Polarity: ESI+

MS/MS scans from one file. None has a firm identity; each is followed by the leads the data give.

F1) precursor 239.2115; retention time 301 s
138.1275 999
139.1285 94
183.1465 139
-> Likely formula C14H26N2O ([M+H]+, ion C14H27N2O+). Class: Carboxylic acids and derivatives. (p = 0.87).
Peak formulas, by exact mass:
138.1275: C9H16N+ (C5H11NO lost)
Candidates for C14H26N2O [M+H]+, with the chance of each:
CC(C)(C)NC(=O)C1CC2CCCCC2CN1 (0.46)
CC(C)(C)NC(=O)CN1CC2CCCC(C2)C1 (0.04)
other (0.50)

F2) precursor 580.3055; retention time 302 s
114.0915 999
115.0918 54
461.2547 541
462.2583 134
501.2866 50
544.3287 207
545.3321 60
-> Losses from the precursor: HCl to 544.3287. Low-mass fragments fit 114.0915 C6H12NO+. No formula scored well. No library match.

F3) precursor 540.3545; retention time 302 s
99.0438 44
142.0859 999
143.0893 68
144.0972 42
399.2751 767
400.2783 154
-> Low-mass fragments fit 142.0859 C7H12NO2+. No formula scored well. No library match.

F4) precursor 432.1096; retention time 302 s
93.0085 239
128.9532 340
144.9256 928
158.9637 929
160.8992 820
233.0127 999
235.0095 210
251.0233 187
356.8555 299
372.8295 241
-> No formula scored well. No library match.

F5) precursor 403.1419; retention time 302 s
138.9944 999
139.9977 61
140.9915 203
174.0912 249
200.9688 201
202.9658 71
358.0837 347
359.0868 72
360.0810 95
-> Ion formula probably C21H24ClN2O4+. (p = 0.74).
Peak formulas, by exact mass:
138.9944: C7H4ClO+
174.0912: C11H12NO+
358.0837: C19H17ClNO4+ (C2H7N lost)
Candidates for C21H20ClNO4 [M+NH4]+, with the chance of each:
CCOC(=O)Cc1c(C)n(C(=O)c2ccc(Cl)cc2)c2ccc(OC)cc12 (0.27)
other (0.73)

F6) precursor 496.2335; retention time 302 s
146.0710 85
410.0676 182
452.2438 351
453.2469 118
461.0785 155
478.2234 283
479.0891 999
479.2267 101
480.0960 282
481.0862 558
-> Losses from the precursor: H2O to 478.2234, CO2 to 452.2438. Low-mass fragments fit 146.0710 C8H8N3+. No formula scored well. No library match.

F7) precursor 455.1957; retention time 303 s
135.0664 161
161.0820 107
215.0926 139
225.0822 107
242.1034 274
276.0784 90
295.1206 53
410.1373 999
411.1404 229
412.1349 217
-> Losses from the precursor: C2H7N to 410.1373. Low-mass fragments fit 161.0820 C8H9N4+, 135.0664 C6H7N4+. No formula scored well. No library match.

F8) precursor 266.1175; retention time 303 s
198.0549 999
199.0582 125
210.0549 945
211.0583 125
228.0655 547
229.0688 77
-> Ion formula probably C17H16NO2+. (p = 0.82).
Peak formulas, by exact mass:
198.0549: C12H8NO2+ (C5H8 lost)
210.0549: C13H8NO2+ (C4H8 lost)

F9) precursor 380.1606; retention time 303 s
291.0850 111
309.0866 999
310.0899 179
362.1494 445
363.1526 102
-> Ion formula probably C21H22N3O4+. (p = 0.74).
Peak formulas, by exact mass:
309.0866: C17H13N2O4+ (C4H9N lost)
362.1494: C21H20N3O3+ (H2O lost)

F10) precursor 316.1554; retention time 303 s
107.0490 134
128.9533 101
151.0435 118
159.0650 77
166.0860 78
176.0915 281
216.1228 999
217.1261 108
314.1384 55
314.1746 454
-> Low-mass fragments fit 159.0650 C7H11O4+, 107.0490 C7H7O+. No formula scored well. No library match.

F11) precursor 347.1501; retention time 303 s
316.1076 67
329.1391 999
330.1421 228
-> Ion formula probably C20H19N4O2+. (p = 0.76).
Peak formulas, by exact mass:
316.1076: C19H14N3O2+ (CH5N lost)
329.1391: C20H17N4O+ (H2O lost)
Candidates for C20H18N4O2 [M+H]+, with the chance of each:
1-N,3-N-bis(6-methyl-2-pyridinyl)benzene-1,3-dicarboxamide, Cc1cccc(NC(=O)c2cccc(C(=O)Nc3cccc(C)n3)c2)n1 (0.14)
other (0.86)

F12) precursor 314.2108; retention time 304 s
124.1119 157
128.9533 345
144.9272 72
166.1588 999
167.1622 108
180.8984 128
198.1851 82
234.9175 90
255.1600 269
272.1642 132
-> Ion formula probably C20H28NO2+. (p = 0.86).
Peak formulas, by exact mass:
124.1119: C8H14N+ (C12H14O2 lost)
166.1588: C11H20N+ (C9H8O2 lost)
198.1851: C12H24NO+ (C8H4O lost)
272.1642: C17H22NO2+ (C3H6 lost)
Candidates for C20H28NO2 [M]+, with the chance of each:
C=C(C(=O)OC1CC2CCC(C1)[N+]2(C)C(C)C)c1ccccc1 (0.30)
other (0.70)

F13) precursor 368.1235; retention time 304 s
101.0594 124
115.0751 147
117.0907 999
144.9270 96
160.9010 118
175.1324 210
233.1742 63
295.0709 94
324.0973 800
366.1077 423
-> Ion formula probably C19H18N3O5+.

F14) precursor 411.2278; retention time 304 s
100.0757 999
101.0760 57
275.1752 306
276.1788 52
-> Ion formula probably C24H31N2O4+. (p = 0.67).
Peak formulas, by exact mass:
100.0757: C5H10NO+
275.1752: C16H23N2O2+ (C8H8O2 lost)

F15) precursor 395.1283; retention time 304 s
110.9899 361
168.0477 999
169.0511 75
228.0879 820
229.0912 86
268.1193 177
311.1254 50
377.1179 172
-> Ion formula probably C19H19N6O2S+. (p = 0.80).
Peak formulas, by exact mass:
110.9899: C5H3OS+
168.0477: C8H10NOS+
228.0879: C11H10N5O+ (C8H9NOS lost)
268.1193: C14H14N5O+ (C5H5NOS lost)
311.1254: C15H15N6O2+ (C4H4S lost)
377.1179: C19H17N6OS+ (H2O lost)

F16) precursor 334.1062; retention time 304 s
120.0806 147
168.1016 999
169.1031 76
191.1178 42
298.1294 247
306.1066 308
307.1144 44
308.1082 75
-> Ion formula probably C15H17ClN5O2+. (p = 0.61).
Peak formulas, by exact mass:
120.0806: C8H10N+
191.1178: C11H15N2O+ (C4H2ClN3O lost)
298.1294: C15H16N5O2+ (HCl lost)
Candidates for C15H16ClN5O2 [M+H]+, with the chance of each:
COc1c(C)cnc(Cn2cc(O)c3c(Cl)nc(N)nc32)c1C (0.30)
COc1c(C)cnc(CN2C(=O)Cc3c(Cl)nc(N)nc32)c1C (0.18)
COc1c(C)cnc(CN2CC(=O)c3c(Cl)nc(N)nc32)c1C (0.03)
other (0.49)

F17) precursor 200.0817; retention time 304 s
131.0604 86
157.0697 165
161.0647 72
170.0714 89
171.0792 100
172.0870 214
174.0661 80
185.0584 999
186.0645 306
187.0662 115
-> Likely formula C11H9N3O ([M+H]+, ion C11H10N3O+). (p = 0.83).
Peak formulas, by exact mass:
131.0604: C8H7N2+ (C3H3NO lost)
170.0714: C10H8N3+ (CH2O lost)
171.0792: C10H9N3+•
172.0870: C10H10N3+ (CO lost)
174.0661: C9H8N3O+ (C2H2 lost)
185.0584: C10H7N3O+•
Candidates, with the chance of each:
3-methyl-1H-imidazo[4,5-f]quinolin-2-one, Cn1c(=O)[nH]c2c3cccnc3ccc21 as [M+H]+ (0.14)
CNC1=CC2=NCC(O)c3c[nH]c(c32)C1=O as [M+H-H2O]+ (in silico) (0.03)
other (0.83)

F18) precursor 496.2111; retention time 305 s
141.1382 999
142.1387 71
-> Tentatively COc1ccc(Cl)c(Nc2c(C#N)cnc3cc(OCCCN4CCN(C)CC4)c(OC)cc23)c1 (C26H30ClN5O3, [M+H]+). Class: Quinolines and derivatives. (p = 0.56).
Peak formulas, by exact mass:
141.1382: C8H17N2+
Candidates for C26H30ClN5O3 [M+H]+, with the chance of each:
COc1ccc(Cl)c(Nc2c(C#N)cnc3cc(OCCCN4CCN(C)CC4)c(OC)cc23)c1 (0.56)
other (0.44)

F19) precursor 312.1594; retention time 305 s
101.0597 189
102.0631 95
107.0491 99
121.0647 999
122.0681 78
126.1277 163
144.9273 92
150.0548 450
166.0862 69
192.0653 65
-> Likely formula C19H21NO3 ([M+H]+, ion C19H22NO3+). (p = 0.82).
Peak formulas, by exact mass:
101.0597: C5H9O2+
107.0491: C7H7O+
121.0647: C8H9O+ (C11H13NO2 lost)
126.1277: C8H16N+ (C11H6O3 lost)
150.0548: C8H8NO2+ (C11H14O lost)
166.0862: C9H12NO2+ (C10H10O lost)
192.0653: C10H10NO3+ (C9H12 lost)

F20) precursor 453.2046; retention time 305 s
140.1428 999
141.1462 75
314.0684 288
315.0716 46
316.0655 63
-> Low-mass fragments fit 140.1428 C9H18N+. Candidate ion formulas, none certain: C22H33N2O6S+ (score 0.25, explains 70%). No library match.

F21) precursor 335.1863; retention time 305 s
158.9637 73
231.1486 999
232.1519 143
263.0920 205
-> Ion formula probably C20H23N4O+. (p = 0.51).
Peak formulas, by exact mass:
231.1486: C14H19N2O+ (C6H4N2 lost)
263.0920: C15H11N4O+ (C5H12 lost)

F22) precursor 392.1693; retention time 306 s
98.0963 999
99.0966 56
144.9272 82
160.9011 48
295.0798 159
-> Likely formula C19H20F3N5O ([M+H]+, ion C19H21F3N5O+). (p = 0.78).
Peak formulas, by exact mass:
98.0963: C6H12N+
295.0798: C13H10F3N4O+ (C6H11N lost)
Candidates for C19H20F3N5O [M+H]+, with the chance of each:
FC(F)(F)Oc1cccc(-c2cnc3ccc(NCC4CCNCC4)nn23)c1 (0.44)
other (0.56)

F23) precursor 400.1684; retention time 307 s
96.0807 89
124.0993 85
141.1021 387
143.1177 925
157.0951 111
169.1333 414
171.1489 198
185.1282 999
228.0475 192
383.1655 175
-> Candidate ion formulas, none certain: C21H26N3O3S+ (score 0.86, explains 80%). If right, neutral C21H25N3O3S, [M+H]+. If C21H26N3O3S+: fragments: 228.0475 C13H10NOS+, 185.1282 C9H17N2O2+, 171.1489 C9H19N2O+, 169.1333 C9H17N2O+, 143.1177 C7H15N2O+, 141.1021 C7H13N2O+, 96.0807 C6H10N+. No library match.

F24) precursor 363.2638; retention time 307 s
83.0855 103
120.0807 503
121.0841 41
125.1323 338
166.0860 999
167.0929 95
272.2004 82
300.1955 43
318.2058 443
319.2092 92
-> Likely formula C21H34N2O3 ([M+H]+, ion C21H35N2O3+). Class: Carboxylic acids and derivatives. (p = 0.79).
Peak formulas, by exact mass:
83.0855: C6H11+
120.0807: C8H10N+
125.1323: C9H17+
166.0860: C9H12NO2+ (C12H23NO lost)
272.2004: C18H26NO+ (C3H9NO2 lost)
300.1955: C19H26NO2+ (C2H9NO lost)
318.2058: C19H28NO3+ (C2H7N lost)
Candidates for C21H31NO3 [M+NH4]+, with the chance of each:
CCOC(=O)C(Cc1ccccc1)NC(=O)C1CCC(C(C)C)CC1 (0.09)
other (0.91)

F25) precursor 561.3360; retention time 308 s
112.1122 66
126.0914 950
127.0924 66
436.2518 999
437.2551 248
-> Low-mass fragments fit 126.0914 C7H12NO+, 112.1122 C7H14N+. No formula scored well. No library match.

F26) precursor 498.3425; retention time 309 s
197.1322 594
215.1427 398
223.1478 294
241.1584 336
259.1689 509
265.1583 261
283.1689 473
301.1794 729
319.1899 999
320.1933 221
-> Ion formula probably C27H48NO7+. (p = 0.83).
Peak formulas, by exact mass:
197.1322: C15H17+
215.1427: C15H19O+
223.1478: C17H19+
241.1584: C17H21O+
259.1689: C17H23O2+
265.1583: C19H21O+

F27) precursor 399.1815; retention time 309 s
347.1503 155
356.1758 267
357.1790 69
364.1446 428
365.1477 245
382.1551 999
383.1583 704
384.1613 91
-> Ion formula probably C24H23N4O2+. (p = 0.66).
Peak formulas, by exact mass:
347.1503: C20H19N4O2+ (C4H4 lost)
356.1758: C23H22N3O+ (HNCO lost)
364.1446: C24H18N3O+ (H2O + NH3 lost)
382.1551: C24H20N3O2+ (NH3 lost)

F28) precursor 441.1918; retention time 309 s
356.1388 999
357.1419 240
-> Candidate ion formulas, none certain: C26H25N4O3+ (score 0.29, explains 74%). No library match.

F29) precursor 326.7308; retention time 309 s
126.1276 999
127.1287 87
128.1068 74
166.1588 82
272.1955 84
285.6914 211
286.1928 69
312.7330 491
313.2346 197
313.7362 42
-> Low-mass fragments fit 126.1276 C8H16N+. No formula scored well. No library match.

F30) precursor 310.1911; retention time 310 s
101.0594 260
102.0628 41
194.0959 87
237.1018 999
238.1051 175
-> Likely formula C19H23N3O ([M+H]+, ion C19H24N3O+). (p = 0.83).
Peak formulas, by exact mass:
194.0959: C14H12N+ (C5H12N2O lost)
237.1018: C15H13N2O+ (C4H11N lost)

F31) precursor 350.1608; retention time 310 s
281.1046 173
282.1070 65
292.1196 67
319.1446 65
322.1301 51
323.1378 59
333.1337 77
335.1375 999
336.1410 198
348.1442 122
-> No formula scored well. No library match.

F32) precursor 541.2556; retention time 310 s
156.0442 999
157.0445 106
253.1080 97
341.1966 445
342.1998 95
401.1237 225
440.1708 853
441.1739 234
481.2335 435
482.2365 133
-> Ion formula probably C30H33N6O4+. (p = 0.73).
Peak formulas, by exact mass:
156.0442: C10H6NO+
253.1080: C14H13N4O+
341.1966: C19H25N4O2+
401.1237: C22H17N4O4+ (C8H16N2 lost)
440.1708: C25H22N5O3+ (C5H11NO lost)
481.2335: C28H29N6O2+ (C2H4O2 lost)

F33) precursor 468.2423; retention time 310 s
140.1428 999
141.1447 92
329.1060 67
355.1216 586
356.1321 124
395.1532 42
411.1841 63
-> Ion formula probably C25H34N5O2S+. (p = 0.61).
Peak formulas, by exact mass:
140.1428: C9H18N+
329.1060: C16H17N4O2S+ (C9H17N lost)
355.1216: C18H19N4O2S+ (C7H15N lost)
395.1532: C21H23N4O2S+ (C4H11N lost)
411.1841: C22H27N4O2S+ (C3H7N lost)
Candidates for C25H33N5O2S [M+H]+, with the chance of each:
COc1cc(-c2ccn(C)c(=O)c2)ccc1-c1nnc(N(C)C2CC(C)(C)NC(C)(C)C2)s1 (0.16)
other (0.84)

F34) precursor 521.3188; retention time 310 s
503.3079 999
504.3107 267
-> Ion formula probably C24H41N8O5+. (p = 0.57).
Peak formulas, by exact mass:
503.3079: C24H39N8O4+ (H2O lost)
